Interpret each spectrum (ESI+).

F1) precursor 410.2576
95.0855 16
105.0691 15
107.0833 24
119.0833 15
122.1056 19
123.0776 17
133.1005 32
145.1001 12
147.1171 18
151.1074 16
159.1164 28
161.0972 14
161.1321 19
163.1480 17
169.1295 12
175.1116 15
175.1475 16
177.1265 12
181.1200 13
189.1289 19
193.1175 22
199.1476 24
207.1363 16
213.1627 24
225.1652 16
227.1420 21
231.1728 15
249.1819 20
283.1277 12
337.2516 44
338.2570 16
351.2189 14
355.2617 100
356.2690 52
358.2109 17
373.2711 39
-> Fragments with one fitting formula: 163.1480 C12H19+, 161.1321 C12H17+, 159.1164 C12H15+, 147.1171 C11H15+, 133.1005 C10H13+, 105.0691 C8H9+, 95.0855 C7H11+. No formula scored well. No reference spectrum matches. RT 7.8 min.

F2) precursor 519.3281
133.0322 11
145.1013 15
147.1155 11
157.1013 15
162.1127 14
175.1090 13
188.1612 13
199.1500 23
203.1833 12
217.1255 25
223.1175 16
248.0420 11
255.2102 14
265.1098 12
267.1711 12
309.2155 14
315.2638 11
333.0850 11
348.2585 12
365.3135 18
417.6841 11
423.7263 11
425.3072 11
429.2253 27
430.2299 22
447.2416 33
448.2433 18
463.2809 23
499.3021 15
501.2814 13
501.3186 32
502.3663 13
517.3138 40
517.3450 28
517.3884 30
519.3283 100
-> Best ion formula, uncertain: C28H48NaO7+. RT 7.8 min.

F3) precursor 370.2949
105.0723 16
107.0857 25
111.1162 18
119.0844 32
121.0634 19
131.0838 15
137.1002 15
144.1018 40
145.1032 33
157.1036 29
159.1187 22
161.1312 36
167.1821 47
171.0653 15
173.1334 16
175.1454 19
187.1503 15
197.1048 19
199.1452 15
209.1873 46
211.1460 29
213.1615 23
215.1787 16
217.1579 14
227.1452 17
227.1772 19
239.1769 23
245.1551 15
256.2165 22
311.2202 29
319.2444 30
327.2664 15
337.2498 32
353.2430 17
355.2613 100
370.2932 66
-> Best ion formula, uncertain: C21H40NO4+. Some main peaks are unassigned, so the spectrum may be mixed. RT 7.9 min.

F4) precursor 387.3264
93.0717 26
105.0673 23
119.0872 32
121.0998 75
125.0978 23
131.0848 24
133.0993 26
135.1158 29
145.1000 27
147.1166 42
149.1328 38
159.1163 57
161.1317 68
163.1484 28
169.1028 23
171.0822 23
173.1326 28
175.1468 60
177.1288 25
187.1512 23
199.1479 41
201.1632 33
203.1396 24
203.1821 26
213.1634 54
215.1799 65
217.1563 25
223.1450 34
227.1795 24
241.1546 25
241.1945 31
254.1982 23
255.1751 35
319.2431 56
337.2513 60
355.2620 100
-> Best ion formula, uncertain: C26H43O2+. (p = 0.75). RT 7.9 min.
Peak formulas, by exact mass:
  121.0998 = C9H13+
  131.0848 = C10H11+
  135.1158 = C10H15+
  145.1000 = C11H13+
  147.1166 = C11H15+
  149.1328 = C11H17+
  159.1163 = C12H15+
  161.1317 = C12H17+
  163.1484 = C12H19+
  173.1326 = C13H17+
  175.1468 = C13H19+
  199.1479 = C15H19+
  201.1632 = C15H21+
  213.1634 = C16H21+
  215.1799 = C16H23+
  217.1563 = C15H21O+
  227.1795 = C17H23+
  241.1945 = C18H25+

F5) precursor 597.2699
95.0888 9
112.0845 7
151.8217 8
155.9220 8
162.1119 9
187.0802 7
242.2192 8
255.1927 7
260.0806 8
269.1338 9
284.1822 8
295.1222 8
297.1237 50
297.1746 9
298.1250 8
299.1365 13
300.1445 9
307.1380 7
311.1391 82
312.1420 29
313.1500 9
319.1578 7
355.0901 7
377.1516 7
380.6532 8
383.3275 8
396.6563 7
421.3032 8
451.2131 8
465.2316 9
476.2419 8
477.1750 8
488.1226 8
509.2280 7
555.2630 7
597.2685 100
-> C34H37N4O6+; most likely C34H36N4O6 as [M+H]+. No structure assigned. Likely class: Tetrapyrroles and derivatives. A better scan would help confirm this. (p = 0.82). RT 7.9 min.
Peak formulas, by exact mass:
  162.1119 = C7H16NO3+
  260.0806 = C16H10N3O+
  295.1222 = C21H15N2+
  297.1237 = C17H17N2O3+
  297.1746 = C10H25N4O6+
  299.1365 = C17H19N2O3+
  300.1445 = C14H22NO6+
  307.1380 = C14H19N4O4+
  311.1391 = C18H19N2O3+
  313.1500 = C13H21N4O5+
  319.1578 = C12H23N4O6+
  355.0901 = C18H15N2O6+
  377.1516 = C27H21O2+
  451.2131 = C28H27N4O2+
  465.2316 = C31H31NO3+•
  476.2419 = C29H34NO5+
  477.1750 = C25H25N4O6+
  597.2685 = C34H37N4O6+ precursor

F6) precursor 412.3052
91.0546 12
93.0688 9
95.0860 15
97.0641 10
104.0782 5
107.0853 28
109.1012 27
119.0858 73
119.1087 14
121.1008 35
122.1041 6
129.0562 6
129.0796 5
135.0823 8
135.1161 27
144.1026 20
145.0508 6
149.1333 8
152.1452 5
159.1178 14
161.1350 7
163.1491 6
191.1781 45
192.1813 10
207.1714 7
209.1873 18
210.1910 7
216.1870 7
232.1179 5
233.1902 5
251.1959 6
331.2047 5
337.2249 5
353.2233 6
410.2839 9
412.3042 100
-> Best ion formula, uncertain: C23H42NO5+. (p = 0.80). RT 8.0 min.
Peak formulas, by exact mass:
  91.0546 = C7H7+
  93.0688 = C7H9+
  95.0860 = C7H11+
  97.0641 = C6H9O+
  107.0853 = C8H11+
  109.1012 = C8H13+
  119.0858 = C9H11+
  121.1008 = C9H13+
  135.1161 = C10H15+
  144.1026 = C7H14NO2+
  191.1781 = C14H23+
  232.1179 = C10H18NO5+
  233.1902 = C16H25O+
  412.3042 = C23H42NO5+ precursor

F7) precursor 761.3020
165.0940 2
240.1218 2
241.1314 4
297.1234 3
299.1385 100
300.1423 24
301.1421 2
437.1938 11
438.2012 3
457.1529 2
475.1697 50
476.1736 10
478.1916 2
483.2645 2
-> Best ion formula, uncertain: C39H45N4O12+. (p = 0.69). RT 8.0 min.
Ranked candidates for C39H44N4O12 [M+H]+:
  Bilirubin glucuronide, C=CC1=C(C)C(=Cc2[nH]c(Cc3[nH]c(C=C4NC(=O)C(C)=C4C=C)c(C)c3CCC(=O)O)c(CCC(=O)OC3OC(C(=O)O)C(O)C(O)C3O)c2C)NC1=O, p=0.30
  mono(glucosyluronic acid)bilirubin, C=CC1=C(C)C(=Cc2[nH]c(Cc3[nH]c(C=C4NC(=O)C(C)=C4C=C)c(C)c3CCC(=O)OC3OC(C(=O)O)C(O)C(O)C3O)c(CCC(=O)O)c2C)NC1=O, p=0.12
  C=CC1=C(C)C(=Cc2[nH]c(Cc3[nH]c(C=C4NC(=O)C(C)=C4C=C)c(C)c3CCC(=O)O)c(CCC(=O)OC3C(O)OC(C(=O)O)C(O)C3O)c2C)NC1=O, p=0.08
  none of these, p=0.50
Peak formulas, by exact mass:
  241.1314 = C15H17N2O+
  299.1385 = C17H19N2O3+
  475.1697 = C23H27N2O9+

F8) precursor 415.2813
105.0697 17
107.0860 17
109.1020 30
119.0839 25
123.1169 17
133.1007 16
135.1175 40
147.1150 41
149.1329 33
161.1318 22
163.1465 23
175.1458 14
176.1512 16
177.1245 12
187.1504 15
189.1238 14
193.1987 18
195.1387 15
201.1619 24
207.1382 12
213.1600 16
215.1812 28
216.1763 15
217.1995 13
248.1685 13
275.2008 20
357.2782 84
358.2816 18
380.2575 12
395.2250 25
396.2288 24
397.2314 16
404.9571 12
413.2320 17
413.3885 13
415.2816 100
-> Likely Hyodeoxycholic acid, CC(CCC(=O)O)C1CCC2C3CC(O)C4CC(O)CCC4(C)C3CCC12C or a close isomer (C24H40O4, [M+Na]+). Likely class: Steroids and steroid derivatives. (p = 0.78). RT 8.3 min.
Ranked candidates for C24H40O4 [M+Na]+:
  1beta,3alpha-Dihydroxy-5beta-cholan-24-oic Acid, CC(CCC(=O)O)C1CCC2C3CCC4CC(O)CC(O)C4(C)C3CCC12C, p=0.07
  Hyodeoxycholic acid, CC(CCC(=O)O)C1CCC2C3CC(O)C4CC(O)CCC4(C)C3CCC12C, p=0.07
  3beta,4beta-Dihydroxy-5beta-cholan-24-oic acid, CC(CCC(=O)O)C1CCC2C3CCC4C(O)C(O)CCC4(C)C3CCC12C, p=0.06
  ChenoDeoxyCholic acid, CC(CCC(=O)O)C1CCC2C3C(O)CC4CC(O)CCC4(C)C3CCC12C, p=0.06
  CC(CCC(=O)O)C1CCC2C3CCC4CC(O)CCC4(C)C3C(O)CC12C, p=0.05
  none of these, p=0.69
Peak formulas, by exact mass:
  105.0697 = C8H9+
  107.0860 = C8H11+
  109.1020 = C8H13+
  123.1169 = C9H15+
  133.1007 = C10H13+
  135.1175 = C10H15+
  149.1329 = C11H17+
  161.1318 = C12H17+
  163.1465 = C12H19+
  177.1245 = C10H18NaO+
  189.1238 = C11H18NaO+
  195.1387 = C12H19O2+
  207.1382 = C13H19O2+
  275.2008 = C18H27O2+
  357.2782 = C24H37O2+
  415.2816 = C24H40NaO4+ precursor

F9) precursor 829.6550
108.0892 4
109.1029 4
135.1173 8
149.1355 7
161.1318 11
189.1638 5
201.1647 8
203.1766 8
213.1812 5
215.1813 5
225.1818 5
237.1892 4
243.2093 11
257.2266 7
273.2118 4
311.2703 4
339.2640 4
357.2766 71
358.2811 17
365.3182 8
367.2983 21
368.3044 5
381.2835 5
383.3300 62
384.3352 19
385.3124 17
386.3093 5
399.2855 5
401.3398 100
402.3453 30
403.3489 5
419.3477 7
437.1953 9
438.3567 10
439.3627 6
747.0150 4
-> Fragments with one fitting formula: 161.1318 C12H17+, 135.1173 C10H15+. No formula scored well. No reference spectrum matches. RT 8.3 min.

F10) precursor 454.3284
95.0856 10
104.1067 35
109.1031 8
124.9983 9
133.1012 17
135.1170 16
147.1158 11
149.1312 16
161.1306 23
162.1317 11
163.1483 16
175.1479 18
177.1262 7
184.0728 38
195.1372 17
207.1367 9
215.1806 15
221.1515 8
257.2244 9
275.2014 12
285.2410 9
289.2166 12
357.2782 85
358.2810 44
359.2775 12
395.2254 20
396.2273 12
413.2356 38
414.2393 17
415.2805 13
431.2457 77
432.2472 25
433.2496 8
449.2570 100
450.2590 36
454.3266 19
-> Fragments with one fitting formula: 163.1483 C12H19+, 135.1170 C10H15+, 133.1012 C10H13+, 104.1067 C5H14NO+, 95.0856 C7H11+. No formula scored well. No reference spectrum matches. RT 8.4 min.

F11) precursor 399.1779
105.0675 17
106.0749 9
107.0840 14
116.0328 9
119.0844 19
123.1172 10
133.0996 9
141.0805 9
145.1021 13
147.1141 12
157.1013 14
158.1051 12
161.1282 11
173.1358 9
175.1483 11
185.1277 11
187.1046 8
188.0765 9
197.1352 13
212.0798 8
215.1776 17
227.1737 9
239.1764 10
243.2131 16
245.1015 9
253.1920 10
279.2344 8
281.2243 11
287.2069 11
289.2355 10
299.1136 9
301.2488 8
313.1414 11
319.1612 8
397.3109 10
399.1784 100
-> Best ion formula, uncertain: C21H28NaO6+. RT 8.5 min.

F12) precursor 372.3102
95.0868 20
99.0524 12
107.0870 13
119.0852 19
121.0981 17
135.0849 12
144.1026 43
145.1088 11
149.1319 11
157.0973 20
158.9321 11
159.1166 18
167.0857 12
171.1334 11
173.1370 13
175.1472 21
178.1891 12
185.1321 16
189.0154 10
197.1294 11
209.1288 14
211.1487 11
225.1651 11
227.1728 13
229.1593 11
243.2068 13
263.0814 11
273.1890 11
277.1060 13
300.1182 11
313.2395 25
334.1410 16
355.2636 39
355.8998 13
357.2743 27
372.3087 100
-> Best ion formula, uncertain: C21H42NO4+. Some main peaks are unassigned, so the spectrum may be mixed. RT 8.6 min.

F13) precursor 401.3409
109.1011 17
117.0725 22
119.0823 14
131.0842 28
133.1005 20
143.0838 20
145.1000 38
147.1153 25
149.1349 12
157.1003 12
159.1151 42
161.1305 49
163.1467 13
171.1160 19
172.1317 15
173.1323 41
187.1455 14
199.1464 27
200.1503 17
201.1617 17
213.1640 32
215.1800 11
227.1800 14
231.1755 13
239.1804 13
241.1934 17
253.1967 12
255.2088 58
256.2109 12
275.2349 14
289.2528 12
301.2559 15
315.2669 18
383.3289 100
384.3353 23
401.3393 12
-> Likely 5beta-cholestane-3alpha,7alpha,12alpha,26-tetrol, CC(CO)CCCC(C)C1CCC2C3C(O)CC4CC(O)CCC4(C)C3CC(O)C12C or a close isomer (C27H48O4, [M+H-2H2O]+). Likely class: Steroids and steroid derivatives. (p = 0.73). RT 8.7 min.
Ranked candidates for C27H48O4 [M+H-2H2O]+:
  5beta-cholestane-3alpha,7alpha,12alpha,26-tetrol, CC(CO)CCCC(C)C1CCC2C3C(O)CC4CC(O)CCC4(C)C3CC(O)C12C, p=0.23
  none of these, p=0.77
Peak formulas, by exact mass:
  109.1011 = C8H13+
  131.0842 = C10H11+
  133.1005 = C10H13+
  145.1000 = C11H13+
  147.1153 = C11H15+
  157.1003 = C12H13+
  159.1151 = C12H15+
  163.1467 = C12H19+
  171.1160 = C13H15+
  173.1323 = C13H17+
  199.1464 = C15H19+
  201.1617 = C15H21+
  213.1640 = C16H21+
  215.1800 = C16H23+
  227.1800 = C17H23+
  241.1934 = C18H25+
  255.2088 = C19H27+
  275.2349 = C19H31O+
  289.2528 = C20H33O+
  315.2669 = C22H35O+
  383.3289 = C27H43O+
  384.3353 = C27H44O+•
  401.3393 = C27H45O2+ precursor

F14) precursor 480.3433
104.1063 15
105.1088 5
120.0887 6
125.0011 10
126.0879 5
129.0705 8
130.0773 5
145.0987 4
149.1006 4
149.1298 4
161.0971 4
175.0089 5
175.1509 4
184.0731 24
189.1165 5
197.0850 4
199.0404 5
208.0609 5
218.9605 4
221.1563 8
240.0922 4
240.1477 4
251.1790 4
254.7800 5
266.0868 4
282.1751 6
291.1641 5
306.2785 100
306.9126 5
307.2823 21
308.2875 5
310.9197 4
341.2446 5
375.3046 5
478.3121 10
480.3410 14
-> Fragments with one fitting formula: 129.0705 C10H9+, 104.1063 C5H14NO+. No formula scored well. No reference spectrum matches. RT 9.0 min.

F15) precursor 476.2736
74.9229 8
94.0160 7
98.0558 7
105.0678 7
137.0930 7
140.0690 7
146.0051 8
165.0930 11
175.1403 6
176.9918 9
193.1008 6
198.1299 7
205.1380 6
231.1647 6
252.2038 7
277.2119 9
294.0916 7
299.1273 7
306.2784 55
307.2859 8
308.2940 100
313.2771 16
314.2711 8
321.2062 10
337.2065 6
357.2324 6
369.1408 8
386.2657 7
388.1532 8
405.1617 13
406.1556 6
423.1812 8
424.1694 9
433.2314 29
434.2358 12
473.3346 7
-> Tentatively the lipid LPE 16:0 (C21H44NO7P, [M+Na]+). (p = 0.56). RT 9.1 min.
Peak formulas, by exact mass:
  137.0930 = C7H14NaO+
  140.0690 = C7H10NO2+
  176.9918 = C3H7NaO5P+
  193.1008 = C15H13+
  277.2119 = C16H30NaO2+
  306.2784 = C20H36NO+
  308.2940 = C20H38NO+
  321.2062 = C19H29O4+
  386.2657 = C17H41NO6P+
  433.2314 = C19H39NaO7P+

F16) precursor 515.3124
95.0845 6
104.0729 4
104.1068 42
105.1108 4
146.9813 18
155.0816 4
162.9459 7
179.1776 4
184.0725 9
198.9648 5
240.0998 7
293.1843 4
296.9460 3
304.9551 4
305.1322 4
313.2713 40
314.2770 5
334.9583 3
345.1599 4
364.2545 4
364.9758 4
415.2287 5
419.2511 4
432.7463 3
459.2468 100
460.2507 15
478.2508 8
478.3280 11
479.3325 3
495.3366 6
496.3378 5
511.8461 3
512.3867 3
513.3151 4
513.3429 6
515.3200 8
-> Precursor loses C4H8 to 459.2468. Fragments with one fitting formula: 104.1068 C5H14NO+. No formula scored well. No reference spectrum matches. RT 9.1 min.

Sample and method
Organisms in the study include: Homo sapiens, Rattus norvegicus
Acquired on: maXis
Preparation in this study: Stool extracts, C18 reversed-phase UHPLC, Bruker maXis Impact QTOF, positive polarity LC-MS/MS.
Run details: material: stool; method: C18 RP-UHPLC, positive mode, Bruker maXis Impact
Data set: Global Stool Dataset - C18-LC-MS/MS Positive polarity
Tags: Stool
